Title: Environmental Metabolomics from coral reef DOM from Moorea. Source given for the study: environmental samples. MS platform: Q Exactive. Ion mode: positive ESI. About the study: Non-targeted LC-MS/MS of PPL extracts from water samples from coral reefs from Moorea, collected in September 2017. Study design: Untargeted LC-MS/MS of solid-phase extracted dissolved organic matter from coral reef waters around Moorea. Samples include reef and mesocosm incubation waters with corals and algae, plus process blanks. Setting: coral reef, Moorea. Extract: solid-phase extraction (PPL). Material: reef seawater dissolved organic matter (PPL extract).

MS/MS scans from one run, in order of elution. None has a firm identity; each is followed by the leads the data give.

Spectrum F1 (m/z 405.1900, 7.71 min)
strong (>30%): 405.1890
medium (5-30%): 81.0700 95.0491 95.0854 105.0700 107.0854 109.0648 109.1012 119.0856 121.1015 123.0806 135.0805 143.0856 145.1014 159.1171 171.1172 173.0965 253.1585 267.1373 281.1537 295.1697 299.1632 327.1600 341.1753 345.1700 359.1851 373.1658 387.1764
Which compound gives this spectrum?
Fragments: 327.1600 C20H23O4+, 135.0805 C9H11O+, 119.0856 C9H11+, 107.0854 C8H11+, 95.0854 C7H11+, 81.0700 C6H9+. Ion formula probably C22H29O7+.

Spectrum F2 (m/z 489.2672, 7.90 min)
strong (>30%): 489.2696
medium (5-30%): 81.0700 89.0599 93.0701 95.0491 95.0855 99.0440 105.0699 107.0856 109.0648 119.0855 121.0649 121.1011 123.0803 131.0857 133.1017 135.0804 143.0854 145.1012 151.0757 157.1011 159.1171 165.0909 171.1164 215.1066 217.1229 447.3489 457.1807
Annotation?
C22H42NaO10+; most likely C22H42O10 as [M+Na]+. No structure assigned. Another ion of the same compound would help confirm this.

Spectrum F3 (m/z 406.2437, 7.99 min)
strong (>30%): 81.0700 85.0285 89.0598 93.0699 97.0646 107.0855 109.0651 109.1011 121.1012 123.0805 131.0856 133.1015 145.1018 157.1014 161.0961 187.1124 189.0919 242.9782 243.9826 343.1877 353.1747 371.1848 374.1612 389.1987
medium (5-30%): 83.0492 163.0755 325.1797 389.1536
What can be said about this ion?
Fragments with one fitting formula: 123.0805 C8H11O+, 107.0855 C8H11+, 81.0700 C6H9+.

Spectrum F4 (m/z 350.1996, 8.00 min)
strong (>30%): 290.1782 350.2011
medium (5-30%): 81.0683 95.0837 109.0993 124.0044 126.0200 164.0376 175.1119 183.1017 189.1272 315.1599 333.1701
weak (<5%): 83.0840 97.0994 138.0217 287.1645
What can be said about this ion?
Formula candidates: C16H32NO5S+ (42% of fragment height). If right, neutral C16H31NO5S, [M+H]+. Under C16H32NO5S+: peaks explained: 290.1782 C14H28NO3S+, 183.1017 C10H15O3+, 175.1119 C12H15O+, 164.0376 C5H10NO3S+. Neutral losses: C2H4O2 to 290.1782.

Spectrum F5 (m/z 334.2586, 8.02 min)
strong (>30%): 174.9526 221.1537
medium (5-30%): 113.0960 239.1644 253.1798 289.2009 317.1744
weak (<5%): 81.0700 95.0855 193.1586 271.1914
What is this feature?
Peaks explained: 253.1798 C15H25O3+, 239.1644 C14H23O3+, 221.1537 C14H21O2+. C17H36NO5+; most likely C17H32O5 as [M+NH4]+. No structure assigned. Much of the strong signal is not assigned to this ion.

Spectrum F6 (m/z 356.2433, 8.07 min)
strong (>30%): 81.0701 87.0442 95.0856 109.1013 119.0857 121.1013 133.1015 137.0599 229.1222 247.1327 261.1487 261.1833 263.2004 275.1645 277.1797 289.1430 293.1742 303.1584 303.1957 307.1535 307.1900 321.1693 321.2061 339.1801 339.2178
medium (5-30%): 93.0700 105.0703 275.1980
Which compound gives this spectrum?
Main product ions: 277.1797 C17H25O3+, 263.2004 C17H27O2+. Ion formula probably C19H34NO5+.

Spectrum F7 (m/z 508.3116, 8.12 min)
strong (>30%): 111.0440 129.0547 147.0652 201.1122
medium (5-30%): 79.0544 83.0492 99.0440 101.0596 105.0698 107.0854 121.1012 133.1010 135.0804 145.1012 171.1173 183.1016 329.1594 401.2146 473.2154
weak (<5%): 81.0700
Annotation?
Fragment formulas: 201.1122 C10H17O4+, 129.0547 C6H9O3+. Likely O=C(CCCCC(=O)OCCCCOC(=O)CCCCC(=O)OCCCCO)OCCCCO (C24H42O10, [M+NH4]+). Likely class: Carboxylic acids and derivatives.
Ranked candidates for C24H42O10 [M+NH4]+: 0.75 O=C(CCCCC(=O)OCCCCOC(=O)CCCCC(=O)OCCCCO)OCCCCO; 0.25 not listed

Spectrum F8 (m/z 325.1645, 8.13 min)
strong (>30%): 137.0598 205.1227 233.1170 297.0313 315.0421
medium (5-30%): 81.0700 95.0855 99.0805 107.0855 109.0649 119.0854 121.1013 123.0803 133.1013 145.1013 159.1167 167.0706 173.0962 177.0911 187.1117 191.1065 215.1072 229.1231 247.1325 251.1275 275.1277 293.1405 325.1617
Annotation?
Fragment formulas: 275.1277 C16H19O4+, 233.1170 C14H17O3+, 205.1227 C13H17O2+, 187.1117 C13H15O+, 137.0598 C8H9O2+, 81.0700 C6H9+. Ion formula probably C17H25O6+.

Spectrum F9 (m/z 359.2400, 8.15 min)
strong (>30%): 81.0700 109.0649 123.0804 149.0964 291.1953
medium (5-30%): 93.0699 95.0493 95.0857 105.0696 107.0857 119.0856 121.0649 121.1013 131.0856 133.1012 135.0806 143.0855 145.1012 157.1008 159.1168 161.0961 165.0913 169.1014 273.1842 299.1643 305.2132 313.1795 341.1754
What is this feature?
Fragments with one fitting formula: 123.0804 C8H11O+, 109.0649 C7H9O+, 81.0700 C6H9+.

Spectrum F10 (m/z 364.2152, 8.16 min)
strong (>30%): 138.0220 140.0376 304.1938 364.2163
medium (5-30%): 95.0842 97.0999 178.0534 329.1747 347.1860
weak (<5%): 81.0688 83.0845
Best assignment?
Assigned ions: 304.1938 C15H30NO3S+, 178.0534 C6H12NO3S+, 140.0376 C3H10NO3S+, 138.0220 C3H8NO3S+. Ion formula probably C17H34NO5S+.

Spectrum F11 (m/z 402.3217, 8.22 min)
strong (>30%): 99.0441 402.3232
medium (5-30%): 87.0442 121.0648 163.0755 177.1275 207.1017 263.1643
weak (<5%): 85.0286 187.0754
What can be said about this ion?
Peaks explained: 207.1017 C12H15O3+, 177.1275 C12H17O+, 99.0441 C5H7O2+. Ion formula probably C22H44NO5+.

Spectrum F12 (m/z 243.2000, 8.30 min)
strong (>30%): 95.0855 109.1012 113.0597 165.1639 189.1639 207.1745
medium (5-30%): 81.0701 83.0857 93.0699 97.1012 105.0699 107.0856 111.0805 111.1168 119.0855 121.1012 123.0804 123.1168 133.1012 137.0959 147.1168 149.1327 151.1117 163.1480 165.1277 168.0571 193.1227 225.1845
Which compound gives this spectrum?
Unassigned.

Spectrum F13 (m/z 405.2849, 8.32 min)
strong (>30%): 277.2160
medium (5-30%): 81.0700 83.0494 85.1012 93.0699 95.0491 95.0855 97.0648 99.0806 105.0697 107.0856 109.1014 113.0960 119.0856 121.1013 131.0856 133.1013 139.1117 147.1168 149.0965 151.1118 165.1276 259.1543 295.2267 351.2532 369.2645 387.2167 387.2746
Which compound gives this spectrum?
Main product ions: 369.2645 C21H37O5+, 277.2160 C18H29O2+, 121.1013 C9H13+, 81.0700 C6H9+. Tentatively the lipid MG 18:1;O3 (C21H40O7, [M+H]+).

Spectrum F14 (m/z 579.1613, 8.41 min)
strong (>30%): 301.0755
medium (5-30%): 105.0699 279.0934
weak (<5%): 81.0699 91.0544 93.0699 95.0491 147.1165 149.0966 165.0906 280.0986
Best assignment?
Ion formula probably C36H30NaO2P2+. Another ion of the same compound would help confirm this.

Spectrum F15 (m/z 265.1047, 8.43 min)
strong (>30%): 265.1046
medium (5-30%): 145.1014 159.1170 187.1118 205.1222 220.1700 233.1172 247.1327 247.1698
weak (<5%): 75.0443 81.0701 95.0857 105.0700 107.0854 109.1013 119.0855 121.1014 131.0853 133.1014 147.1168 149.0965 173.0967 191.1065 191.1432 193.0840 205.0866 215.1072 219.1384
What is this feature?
Assigned ions: 173.0967 C12H13O+, 149.0965 C10H13O+, 145.1014 C11H13+, 131.0853 C10H11+, 119.0855 C9H11+, 75.0443 C3H7O2+. Ion formula probably C12H18NaO5+.

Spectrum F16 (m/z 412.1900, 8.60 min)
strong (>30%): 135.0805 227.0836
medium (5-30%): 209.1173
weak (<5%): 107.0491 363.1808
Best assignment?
Main product ions: 227.0836 C12H16ClO2+, 209.1173 C12H17O3+, 135.0805 C9H11O+. Likely CC(C)(c1ccc(OCC(O)CO)cc1)c1ccc(OCC(O)CCl)cc1 (C21H27ClO5, [M+NH4]+).
Ranked candidates for C21H27ClO5 [M+NH4]+: 0.76 CC(C)(c1ccc(OCC(O)CO)cc1)c1ccc(OCC(O)CCl)cc1; 0.24 not listed

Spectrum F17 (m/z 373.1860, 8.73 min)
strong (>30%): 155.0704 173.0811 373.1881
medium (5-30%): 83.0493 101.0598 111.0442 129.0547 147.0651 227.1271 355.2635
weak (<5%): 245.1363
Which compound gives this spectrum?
C18H29O8+; most likely C18H28O8 as [M+H]+. No structure assigned.
Ranked candidates for C18H28O8 [M+H]+: 0.12 O=C1CCCCC(=O)OCCOC(=O)CCCCC(=O)OCCCCO1 (in silico); 0.03 O=C1CCCCC(=O)OCCCCOC(=O)CCC(=O)OCCCCO1 (in silico); 0.85 not listed

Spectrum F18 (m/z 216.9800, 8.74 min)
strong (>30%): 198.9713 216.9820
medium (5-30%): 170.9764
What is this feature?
Fragment formulas: 198.9713 C9H5Cl2O+, 170.9764 C8H5Cl2+. C9H7Cl2O2+; most likely C9H6Cl2O2 as [M+H]+. No structure assigned.

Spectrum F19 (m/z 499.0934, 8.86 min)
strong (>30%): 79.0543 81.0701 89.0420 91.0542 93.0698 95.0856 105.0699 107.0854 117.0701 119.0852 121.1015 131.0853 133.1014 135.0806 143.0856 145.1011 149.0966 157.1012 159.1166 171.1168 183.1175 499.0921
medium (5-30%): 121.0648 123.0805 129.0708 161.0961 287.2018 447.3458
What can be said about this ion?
Fragments with one fitting formula: 145.1011 C11H13+, 93.0698 C7H9+, 81.0701 C6H9+.
